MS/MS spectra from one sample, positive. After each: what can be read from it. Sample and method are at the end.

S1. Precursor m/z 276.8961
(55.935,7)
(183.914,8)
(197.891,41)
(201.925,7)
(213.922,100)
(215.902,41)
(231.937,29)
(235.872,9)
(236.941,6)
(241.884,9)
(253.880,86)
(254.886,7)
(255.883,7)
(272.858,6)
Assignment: Reads as inorganic or metal-containing ion. (p = 0.80). Retention time: 8.3 min.

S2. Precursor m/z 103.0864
(55.018,23) C3H3O+ (loss of CH8N2)
(56.050,32) C3H6N+ (loss of CH5NO)
(58.066,10) C3H8N+ (loss of CH3NO)
(59.061,100) C2H7N2+ (loss of C2H4O)
(60.045,23) C2H6NO+ (loss of C2H5N)
(60.064,10)
(60.081,26) C3H10N+ (loss of HNCO)
(61.040,7)
(62.929,35)
(63.011,8)
(64.019,48)
(81.021,5)
(85.076,8) C4H9N2+ (loss of H2O)
(86.096,8)
Assignment: Ion C4H11N2O+, likely [M+H]+ of C4H10N2O; structure open. (p = 0.82). Retention time: 7.5 min.

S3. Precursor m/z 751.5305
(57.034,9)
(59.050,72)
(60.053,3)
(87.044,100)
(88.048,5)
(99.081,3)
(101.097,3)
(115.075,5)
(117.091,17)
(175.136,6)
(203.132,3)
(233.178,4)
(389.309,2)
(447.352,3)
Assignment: Small ions: 87.044 C4H7O2+, 59.050 C3H7O+, 57.034 C3H5O+. Retention time: 6.3 min.

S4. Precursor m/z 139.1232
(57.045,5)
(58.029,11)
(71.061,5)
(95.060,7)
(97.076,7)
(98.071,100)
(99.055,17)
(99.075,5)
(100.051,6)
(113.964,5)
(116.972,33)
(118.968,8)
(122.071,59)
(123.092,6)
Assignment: Tentative composition C8H15N2+. The call may need more than this one scan. Much of the strong signal is not assigned to this ion. Retention time: 7.0 min.

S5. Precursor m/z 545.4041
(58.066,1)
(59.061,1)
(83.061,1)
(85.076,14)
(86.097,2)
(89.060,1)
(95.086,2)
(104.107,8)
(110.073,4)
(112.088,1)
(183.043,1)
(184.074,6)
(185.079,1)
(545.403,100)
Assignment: Small ions: 104.107 C5H14NO+, 95.086 C7H11+, 89.060 C4H9O2+, 86.097 C5H12N+, 85.076 C4H9N2+, 83.061 C4H7N2+, 59.061 C2H7N2+, 58.066 C3H8N+. Commonly read as 104.107 (choline), though other structures fit. Retention time: 5.8 min.

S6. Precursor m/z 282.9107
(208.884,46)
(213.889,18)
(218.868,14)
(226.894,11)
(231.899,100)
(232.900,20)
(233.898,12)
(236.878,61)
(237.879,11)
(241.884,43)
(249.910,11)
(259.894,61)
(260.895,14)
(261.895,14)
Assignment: Reads as inorganic or metal-containing ion. (p = 0.80). Retention time: 7.8 min.

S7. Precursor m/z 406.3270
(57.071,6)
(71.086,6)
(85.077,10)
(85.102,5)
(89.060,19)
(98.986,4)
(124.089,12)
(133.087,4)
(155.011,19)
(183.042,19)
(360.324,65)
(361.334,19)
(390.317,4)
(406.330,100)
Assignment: Mass differences fit CH2O2 to 360.324. Small ions: 89.060 C4H9O2+, 85.102 C6H13+, 85.077 C4H9N2+, 71.086 C5H11+, 57.071 C4H9+. Commonly read as 89.060 (polyethylene glycol unit), though other structures fit. Tentative formulas, best first: C20H44N3O5+, score 0.23. Retention time: 5.9 min.

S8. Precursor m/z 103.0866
(55.018,9) C3H3O+ (loss of CH8N2)
(56.050,20) C3H6N+ (loss of CH5NO)
(58.066,10) C3H8N+ (loss of CH3NO)
(59.061,100) C2H7N2+ (loss of C2H4O)
(60.045,20) C2H6NO+ (loss of C2H5N)
(60.064,10)
(60.081,15) C3H10N+ (loss of HNCO)
(61.040,7)
(62.929,36)
(64.019,22)
(85.076,7) C4H9N2+ (loss of H2O)
(86.060,6) C4H8NO+ (loss of NH3)
(86.097,8)
(103.087,6) C4H11N2O+ (precursor)
Assignment: Ion C4H11N2O+, likely [M+H]+ of C4H10N2O; structure open. (p = 0.82). Retention time: 5.9 min.

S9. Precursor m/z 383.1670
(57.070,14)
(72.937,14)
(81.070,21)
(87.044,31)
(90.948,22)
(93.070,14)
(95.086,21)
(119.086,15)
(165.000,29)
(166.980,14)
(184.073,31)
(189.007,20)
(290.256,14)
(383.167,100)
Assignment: Likely iron adduct ion: FeC14H35N2O4S+. This scan alone may not settle the call. (p = 0.73). Retention time: 5.7 min.

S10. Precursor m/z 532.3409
(81.070,21) C6H9+
(91.055,20) C7H7+
(95.086,24) C7H11+
(98.984,55) H4O4P+
(119.086,62) C9H11+
(127.016,63) C2H8O4P+
(133.101,22) C10H13+
(155.010,73) C3H8O5P+
(183.042,100) C5H12O5P+
(201.052,36) C5H14O6P+
(203.180,22) C15H23+
(269.226,33) C20H29+
(287.236,39) C20H31O+
(361.273,53) C23H37O3+ (loss of C4H14NO4P)
Assignment: Tentative composition C27H51NO7P+. (p = 0.55). Retention time: 5.7 min.
Ranked candidates for C27H47O7P [M+NH4]+: CCCCCC=CCC=CCC=CCC=CCCCC(=O)OCC(O)COP(=O)(OCC)OCC (in silico) 15%; something else 85%

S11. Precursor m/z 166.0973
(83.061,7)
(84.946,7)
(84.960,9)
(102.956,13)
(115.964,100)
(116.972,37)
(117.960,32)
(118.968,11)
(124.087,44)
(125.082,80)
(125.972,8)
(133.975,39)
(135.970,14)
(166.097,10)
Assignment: Tentative composition C8H12N3O+. The call may need more than this one scan. Much of the strong signal is not assigned to this ion. Retention time: 7.7 min.

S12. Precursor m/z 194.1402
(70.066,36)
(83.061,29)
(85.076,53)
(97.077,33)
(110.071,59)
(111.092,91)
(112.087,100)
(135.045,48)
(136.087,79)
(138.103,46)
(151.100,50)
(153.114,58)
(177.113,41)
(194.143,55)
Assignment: Mass differences fit NH3 to 177.113. Small ions: 111.092 C6H11N2+, 97.077 C5H9N2+, 85.076 C4H9N2+, 83.061 C4H7N2+. Tentative formulas, best first: C9H16N5+, score 0.47. Retention time: 6.0 min.

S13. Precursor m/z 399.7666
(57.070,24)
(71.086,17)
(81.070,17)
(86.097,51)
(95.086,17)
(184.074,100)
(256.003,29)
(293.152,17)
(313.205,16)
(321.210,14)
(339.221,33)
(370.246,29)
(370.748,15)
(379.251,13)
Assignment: Small ions: 95.086 C7H11+, 86.097 C5H12N+, 81.070 C6H9+, 71.086 C5H11+, 57.070 C4H9+. Retention time: 7.8 min.

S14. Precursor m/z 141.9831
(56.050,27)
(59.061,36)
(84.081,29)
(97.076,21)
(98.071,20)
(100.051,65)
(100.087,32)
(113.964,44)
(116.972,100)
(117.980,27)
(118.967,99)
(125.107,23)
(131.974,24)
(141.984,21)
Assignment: Not annotated. Retention time: 6.8 min.

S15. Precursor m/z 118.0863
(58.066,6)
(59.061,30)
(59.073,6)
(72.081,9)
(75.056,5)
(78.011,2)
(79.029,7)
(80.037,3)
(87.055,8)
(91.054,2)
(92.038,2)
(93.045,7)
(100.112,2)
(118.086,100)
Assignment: The ion is C5H12NO2+. Retention time: 5.7 min.

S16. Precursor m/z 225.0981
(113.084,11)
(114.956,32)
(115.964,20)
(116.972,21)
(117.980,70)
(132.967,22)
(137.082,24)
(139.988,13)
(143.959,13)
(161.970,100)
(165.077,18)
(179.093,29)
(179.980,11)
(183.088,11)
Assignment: Tentative composition C9H13N4O3+. The call may need more than this one scan. Much of the strong signal is not assigned to this ion. Retention time: 6.0 min.

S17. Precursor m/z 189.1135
(67.029,36) C3H3N2+ (loss of C7H10N2)
(80.050,34) C5H6N+ (loss of C5H7N3)
(107.060,37) C6H7N2+ (loss of C4H6N2)
(108.056,21) C5H6N3+ (loss of C5H7N)
(122.071,13) C6H8N3+ (loss of C4H5N)
(124.087,26) C6H10N3+ (loss of C4H3N)
(147.069,15)
(148.076,11)
(148.089,46)
(149.082,100) C7H9N4+ (loss of C3H4)
(150.092,9)
(167.007,11)
(173.082,10) C9H9N4+ (loss of CH4)
(189.114,34) C10H13N4+ (precursor)
Assignment: Tentative composition C10H13N4+. (p = 0.69). Retention time: 5.9 min.

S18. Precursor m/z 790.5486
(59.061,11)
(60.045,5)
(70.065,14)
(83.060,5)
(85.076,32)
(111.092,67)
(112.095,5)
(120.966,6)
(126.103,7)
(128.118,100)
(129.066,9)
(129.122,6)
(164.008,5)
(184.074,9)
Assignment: Small ions: 111.092 C6H11N2+, 85.076 C4H9N2+, 70.065 C4H8N+, 60.045 C2H6NO+, 59.061 C2H7N2+. Retention time: 7.7 min.

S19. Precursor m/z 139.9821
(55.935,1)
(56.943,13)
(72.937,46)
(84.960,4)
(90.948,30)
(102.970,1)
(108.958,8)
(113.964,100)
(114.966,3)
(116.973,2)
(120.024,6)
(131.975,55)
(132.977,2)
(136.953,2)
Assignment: Reads as inorganic or metal-containing ion. (p = 0.80). Retention time: 8.8 min.

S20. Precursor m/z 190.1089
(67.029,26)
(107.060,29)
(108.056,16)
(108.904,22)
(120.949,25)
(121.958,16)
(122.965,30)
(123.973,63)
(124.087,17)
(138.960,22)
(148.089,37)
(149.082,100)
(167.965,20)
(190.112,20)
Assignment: The ion is C9H12N5+. This scan alone may not settle the call. Retention time: 7.7 min.

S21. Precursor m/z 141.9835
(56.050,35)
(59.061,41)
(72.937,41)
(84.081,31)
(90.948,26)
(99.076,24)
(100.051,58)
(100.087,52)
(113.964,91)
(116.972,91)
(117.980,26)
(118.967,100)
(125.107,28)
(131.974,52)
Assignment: Unknown. Retention time: 6.0 min.

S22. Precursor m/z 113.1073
(54.034,15) C3H4N+ (loss of C3H9N)
(58.066,7) C3H8N+ (loss of C3H5N)
(60.045,10)
(70.053,11)
(70.065,45) C4H8N+ (loss of C2H5N)
(71.061,22) C3H7N2+ (loss of C3H6)
(72.081,11) C4H10N+ (loss of C2H3N)
(83.060,100) C4H7N2+ (loss of C2H6)
(84.064,6)
(85.076,8) C4H9N2+ (loss of C2H4)
(95.060,9)
(96.081,31) C6H10N+ (loss of NH3)
(97.076,13) C5H9N2+ (loss of CH4)
(113.107,19) C6H13N2+ (precursor)
Assignment: Ion C6H13N2+, likely [M+H]+ of C6H12N2; structure open. (p = 0.89). Retention time: 7.0 min.

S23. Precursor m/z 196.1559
(70.065,19) C4H8N+ (loss of C5H10N4)
(85.076,29) C4H9N2+ (loss of C5H9N3)
(110.071,55) C5H8N3+ (loss of C4H10N2)
(111.092,30) C6H11N2+ (loss of C3H7N3)
(112.087,43) C5H10N3+ (loss of C4H8N2)
(113.082,52) C4H9N4+ (loss of C5H9N)
(114.103,22) C5H12N3+ (loss of C4H6N2)
(137.082,71) C6H9N4+ (loss of C3H9N)
(138.103,29) C7H12N3+ (loss of C2H6N2)
(151.098,46) C7H11N4+ (loss of C2H7N)
(155.093,77)
(179.093,100)
(179.129,22) C9H15N4+ (loss of NH3)
(196.156,20) C9H18N5+ (precursor)
Assignment: Tentative composition C9H18N5+. (p = 0.88). Retention time: 5.9 min.

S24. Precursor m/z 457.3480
(57.071,3) C4H9+
(69.071,2) C5H9+
(81.071,5) C6H9+
(83.086,2) C6H11+
(85.077,4)
(95.086,6) C7H11+
(97.102,2) C7H13+
(109.102,4) C8H13+
(119.086,13) C9H11+
(135.082,2) C9H11O+
(148.999,6)
(403.210,2)
(447.355,2)
(457.351,100) C24H50NaO6+ (precursor)
Assignment: Ion C24H50NaO6+, likely [M+Na]+ of C24H50O6; structure open. This ion alone may not settle the call. (p = 0.78). Retention time: 5.8 min.

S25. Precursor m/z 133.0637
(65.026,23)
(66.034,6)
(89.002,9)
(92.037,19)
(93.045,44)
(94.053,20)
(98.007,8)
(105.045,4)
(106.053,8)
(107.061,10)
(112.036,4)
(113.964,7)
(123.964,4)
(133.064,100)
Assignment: Mass differences fit HCN to 106.053. Small ions: 105.045 C6H5N2+, 93.045 C5H5N2+, 66.034 C4H4N+. Retention time: 7.5 min.

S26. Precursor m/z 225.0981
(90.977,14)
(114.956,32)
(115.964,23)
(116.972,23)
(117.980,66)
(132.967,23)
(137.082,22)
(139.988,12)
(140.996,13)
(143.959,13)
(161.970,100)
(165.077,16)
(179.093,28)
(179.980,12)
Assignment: Tentative composition C9H13N4O3+. The call may need more than this one scan. Much of the strong signal is not assigned to this ion. Retention time: 7.2 min.

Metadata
Species: Mus musculus
Acquired on: Q-Exactive
Preparation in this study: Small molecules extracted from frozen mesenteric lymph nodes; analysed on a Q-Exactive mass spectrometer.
Latitude and longitude as deposited: 32.84 N, 117.26 W
Genotype: LDLR knockout
Material: mesenteric lymph node
Time: 6 weeks
Treatment: room air control
Medium: high-fat diet
Title: Mouse Mesenteric Lymph Node Metabolites
